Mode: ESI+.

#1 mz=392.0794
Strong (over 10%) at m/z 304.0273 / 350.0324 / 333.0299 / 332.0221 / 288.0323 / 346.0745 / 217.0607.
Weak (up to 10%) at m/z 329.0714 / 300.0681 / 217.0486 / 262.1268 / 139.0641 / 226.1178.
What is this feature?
Candidate ion formulas, none certain: C21H15ClN3O3+ (score 0.67, explains 89%). Under C21H15ClN3O3+: main product ions: 350.0324 C18H9ClN3O3+, 346.0745 C20H13ClN3O+, 217.0607 C11H9N2O3+. Mass differences fit C3H6 to 350.0324, CH2O2 to 346.0745. Retention 11.1 min.

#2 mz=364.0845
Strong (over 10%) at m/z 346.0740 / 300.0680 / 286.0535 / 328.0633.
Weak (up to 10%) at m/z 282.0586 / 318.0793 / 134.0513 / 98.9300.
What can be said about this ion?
Mass differences fit H2O to 346.0740, 2 H2O to 328.0633. Retention 11.5 min.

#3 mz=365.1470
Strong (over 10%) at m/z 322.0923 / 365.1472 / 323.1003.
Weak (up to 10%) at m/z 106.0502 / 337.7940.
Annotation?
Tentative composition C19H22N2NaO4+. (p = 0.65). Retention 12.4 min.
Fragment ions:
  365.1472 precursor
  323.1003 C16H16N2NaO4+ (C3H6 lost)
  322.0923 C16H15N2NaO4+•
  106.0502 C3H8NO3+

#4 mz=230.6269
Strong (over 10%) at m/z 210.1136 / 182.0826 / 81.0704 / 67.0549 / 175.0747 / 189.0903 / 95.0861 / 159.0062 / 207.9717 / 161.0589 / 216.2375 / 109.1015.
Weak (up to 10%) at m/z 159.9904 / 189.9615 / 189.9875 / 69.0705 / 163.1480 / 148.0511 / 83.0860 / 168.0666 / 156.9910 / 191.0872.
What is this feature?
Unassigned. Retention 12.4 min.

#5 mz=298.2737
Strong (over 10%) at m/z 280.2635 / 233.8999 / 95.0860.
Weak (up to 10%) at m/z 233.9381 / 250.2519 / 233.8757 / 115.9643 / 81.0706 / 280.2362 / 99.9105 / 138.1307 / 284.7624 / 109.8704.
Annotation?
Ion C18H36NO2+, likely [M+H]+ of C18H35NO2; structure open. (p = 0.82). Retention 10.9 min.
Fragment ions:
  280.2635 C18H34NO+ (H2O lost)
  95.0860 C7H11+
  81.0706 C6H9+

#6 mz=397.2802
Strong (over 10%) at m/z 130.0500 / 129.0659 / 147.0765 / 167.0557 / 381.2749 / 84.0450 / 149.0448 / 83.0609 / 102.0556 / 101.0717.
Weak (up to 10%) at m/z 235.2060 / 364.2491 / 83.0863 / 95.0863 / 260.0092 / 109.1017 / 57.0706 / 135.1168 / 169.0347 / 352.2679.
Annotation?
Fragments with one fitting formula: 149.0448 C5H9O5+, 147.0765 C5H11N2O3+, 130.0500 C5H8NO3+, 129.0659 C5H9N2O2+, 102.0556 C4H8NO2+, 101.0717 C4H9N2O+, 95.0863 C7H11+, 84.0450 C4H6NO+, 83.0863 C6H11+, 83.0609 C4H7N2+. Retention 11.8 min.

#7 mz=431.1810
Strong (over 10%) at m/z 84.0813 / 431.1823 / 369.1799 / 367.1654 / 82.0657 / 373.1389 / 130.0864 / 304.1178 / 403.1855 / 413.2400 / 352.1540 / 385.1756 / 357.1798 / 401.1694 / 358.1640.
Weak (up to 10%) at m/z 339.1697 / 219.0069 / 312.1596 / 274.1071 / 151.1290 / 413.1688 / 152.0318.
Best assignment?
Mass differences fit CH2O2 to 385.1756, CH2O2 + H2O to 367.1654. Fragments with one fitting formula: 130.0864 C6H12NO2+, 84.0813 C5H10N+, 82.0657 C5H8N+. Retention 11.5 min.

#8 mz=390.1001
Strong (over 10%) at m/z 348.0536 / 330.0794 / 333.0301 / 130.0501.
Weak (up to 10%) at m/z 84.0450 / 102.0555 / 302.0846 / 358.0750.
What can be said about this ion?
Candidate ion formulas, none certain: C13H21NNaO11+ (score 0.09, explains 84%). Mass differences fit C3H6 to 348.0536, C2H4O2 to 330.0794. Fragments with one fitting formula: 130.0501 C5H8NO3+, 102.0555 C4H8NO2+, 84.0450 C4H6NO+. Retention 12.5 min.

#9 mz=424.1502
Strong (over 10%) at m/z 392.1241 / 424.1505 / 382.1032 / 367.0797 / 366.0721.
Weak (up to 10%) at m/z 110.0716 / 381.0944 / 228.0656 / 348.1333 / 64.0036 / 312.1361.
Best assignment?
Candidate ion formulas, none certain: C22H22N3O6+ (score 0.80, explains 79%). If right, neutral C22H21N3O6, [M+H]+. Under C22H22N3O6+: fragment formulas: 392.1241 C21H18N3O5+, 382.1032 C19H16N3O6+, 366.0721 C18H12N3O6+, 228.0656 C13H10NO3+, 110.0716 C5H8N3+. Retention 11.8 min.

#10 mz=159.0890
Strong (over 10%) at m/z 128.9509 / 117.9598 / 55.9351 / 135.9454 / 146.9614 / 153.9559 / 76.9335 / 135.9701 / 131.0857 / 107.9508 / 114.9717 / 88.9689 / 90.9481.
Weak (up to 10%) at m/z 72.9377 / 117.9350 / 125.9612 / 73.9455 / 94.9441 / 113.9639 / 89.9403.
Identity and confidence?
Likely inorganic or metal-containing ion. (p = 0.80). Retention 11.8 min.

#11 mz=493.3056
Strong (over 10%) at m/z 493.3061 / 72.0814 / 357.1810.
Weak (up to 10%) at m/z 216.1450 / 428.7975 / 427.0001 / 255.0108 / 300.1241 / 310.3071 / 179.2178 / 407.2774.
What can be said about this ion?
Tentative composition C30H41N2O4+. (p = 0.65). Retention 11.8 min.
Fragment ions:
  493.3061 precursor
  357.1810 C20H25N2O4+
  300.1241 C17H18NO4+
  72.0814 C4H10N+
Ranked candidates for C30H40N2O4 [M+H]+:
  9% COC1=CC(C2CCc3cc(O)ccc3C2)C(N(C)Cc2ccc(OCCN(C)C)cc2)C=C1OC
  4% COC1=CC(N(CCO)Cc2ccc(OCCN(C)C)cc2)C(C2CCc3cc(O)ccc3C2)C=C1
  87% none of these

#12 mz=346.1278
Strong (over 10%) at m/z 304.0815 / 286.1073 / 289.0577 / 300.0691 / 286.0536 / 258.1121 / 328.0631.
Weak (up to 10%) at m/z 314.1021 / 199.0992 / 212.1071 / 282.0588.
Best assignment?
Candidate ion formulas, none certain: C18H20NO6+ (score 0.85, explains 62%). If right, neutral C18H19NO6, [M+H]+. Under C18H20NO6+: peaks explained: 314.1021 C17H16NO5+, 304.0815 C15H14NO6+, 286.1073 C16H16NO4+, 258.1121 C15H16NO3+, 212.1071 C14H14NO+. Mass differences fit C3H6 to 304.0815, C2H4O2 to 286.1073. Retention 11.5 min.

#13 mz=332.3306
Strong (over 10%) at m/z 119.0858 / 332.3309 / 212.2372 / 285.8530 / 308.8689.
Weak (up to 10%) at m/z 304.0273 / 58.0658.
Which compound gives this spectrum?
Ion formula C23H42N+; adduct and structure open. A better scan would help confirm this. (p = 0.93). Retention 11.9 min.
Fragment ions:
  332.3309 precursor
  212.2372 C14H30N+
  119.0858 C9H11+
  58.0658 C3H8N+

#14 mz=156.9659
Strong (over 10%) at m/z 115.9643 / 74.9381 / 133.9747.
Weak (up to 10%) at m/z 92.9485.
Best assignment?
Likely inorganic or metal-containing ion. (p = 0.80). Retention 11.3 min.

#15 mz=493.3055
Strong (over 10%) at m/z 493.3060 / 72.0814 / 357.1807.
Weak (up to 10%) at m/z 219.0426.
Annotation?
Tentative composition C30H41N2O4+. A better scan would help confirm this. (p = 0.69). Retention 11.2 min.
Fragment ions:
  493.3060 precursor
  357.1807 C20H25N2O4+
  72.0814 C4H10N+

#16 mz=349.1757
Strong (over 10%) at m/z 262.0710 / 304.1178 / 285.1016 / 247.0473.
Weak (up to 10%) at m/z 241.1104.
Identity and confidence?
Tentative composition C18H25N2O5+. (p = 0.81). Retention 10.9 min.
Fragment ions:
  304.1178 C16H18NO5+ (C2H7N lost)
  262.0710 C13H12NO5+ (C5H13N lost)
  247.0473 C12H9NO5+•

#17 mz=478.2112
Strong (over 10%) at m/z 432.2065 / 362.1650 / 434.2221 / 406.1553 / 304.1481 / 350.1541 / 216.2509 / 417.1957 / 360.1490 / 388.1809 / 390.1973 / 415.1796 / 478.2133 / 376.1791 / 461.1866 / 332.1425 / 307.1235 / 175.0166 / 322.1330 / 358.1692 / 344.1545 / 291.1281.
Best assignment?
Mass differences fit NH3 to 461.1866, CO2 to 434.2221, CH2O2 to 432.2065. Retention 12.4 min.

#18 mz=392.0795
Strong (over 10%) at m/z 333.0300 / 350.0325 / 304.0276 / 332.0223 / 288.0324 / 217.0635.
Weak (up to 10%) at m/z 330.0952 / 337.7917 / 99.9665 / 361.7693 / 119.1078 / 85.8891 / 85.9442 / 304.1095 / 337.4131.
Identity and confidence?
Candidate ion formulas, none certain: C18H18NO7S+ (score 0.74, explains 61%). If right, neutral C18H17NO7S, [M+H]+. Under C18H18NO7S+: assigned ions: 350.0325 C15H12NO7S+, 332.0223 C15H10NO6S+, 304.0276 C14H10NO5S+, 288.0324 C14H10NO4S+. Retention 11.9 min.

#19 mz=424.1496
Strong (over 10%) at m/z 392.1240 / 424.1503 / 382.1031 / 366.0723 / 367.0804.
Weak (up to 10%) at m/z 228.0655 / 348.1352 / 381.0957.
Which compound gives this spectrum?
Candidate ion formulas, none certain: C22H22N3O6+ (score 0.68, explains 79%). If right, neutral C22H21N3O6, [M+H]+. Under C22H22N3O6+: fragment formulas: 392.1240 C21H18N3O5+, 382.1031 C19H16N3O6+, 366.0723 C18H12N3O6+, 348.1352 C20H18N3O3+, 228.0655 C13H10NO3+. Mass differences fit CH4O to 392.1240, C3H6 to 382.1031. Retention 11.1 min.

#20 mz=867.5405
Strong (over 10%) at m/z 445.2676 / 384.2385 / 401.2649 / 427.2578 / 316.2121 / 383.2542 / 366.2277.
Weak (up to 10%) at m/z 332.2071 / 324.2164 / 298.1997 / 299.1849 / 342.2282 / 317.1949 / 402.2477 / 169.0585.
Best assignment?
Tentative composition C46H76N4NaO10+. This ion alone may not settle the call. (p = 0.73). Retention 12.1 min.
Fragment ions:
  402.2477 C18H37NNaO7+
  401.2649 C20H37N2O6+
  384.2385 C20H34NO6+
  383.2542 C20H35N2O5+
  366.2277 C20H32NO5+
  342.2282 C18H32NO5+
  332.2071 C16H30NO6+
  316.2121 C16H30NO5+
  298.1997 C14H29NNaO4+
  169.0585 C5H10N2NaO3+

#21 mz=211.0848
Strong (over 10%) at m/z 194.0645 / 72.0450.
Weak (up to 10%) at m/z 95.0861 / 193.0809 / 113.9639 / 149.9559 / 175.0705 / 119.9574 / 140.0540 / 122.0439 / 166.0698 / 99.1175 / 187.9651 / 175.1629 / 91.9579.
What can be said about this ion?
Fragments with one fitting formula: 95.0861 C7H11+, 72.0450 C3H6NO+. Retention 10.9 min.

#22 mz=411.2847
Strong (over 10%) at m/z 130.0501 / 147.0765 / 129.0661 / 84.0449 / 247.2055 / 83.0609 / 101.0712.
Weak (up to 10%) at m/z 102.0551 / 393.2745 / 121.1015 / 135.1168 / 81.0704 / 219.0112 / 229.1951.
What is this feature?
Ion C22H39N2O5+, likely [M+H]+ of C22H38N2O5; structure open. Class: Carboxylic acids and derivatives. (p = 0.82). Retention 11.8 min.
Fragment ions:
  393.2745 C22H37N2O4+ (H2O lost)
  247.2055 C17H27O+
  229.1951 C17H25+
  147.0765 C5H11N2O3+
  135.1168 C10H15+
  130.0501 C5H8NO3+
  129.0661 C5H9N2O2+
  121.1015 C9H13+
  102.0551 C4H8NO2+
  101.0712 C4H9N2O+
  84.0449 C4H6NO+
  83.0609 C4H7N2+
  81.0704 C6H9+

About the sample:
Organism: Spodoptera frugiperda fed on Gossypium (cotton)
Instrument: Q Exactive
Preparation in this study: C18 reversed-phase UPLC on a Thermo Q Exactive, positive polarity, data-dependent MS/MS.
This injection: material: larval midgut content; method: C18 reversed phase UPLC, positive mode, Q Exactive
Dataset: Massive Cotton pos gutcontent faeces
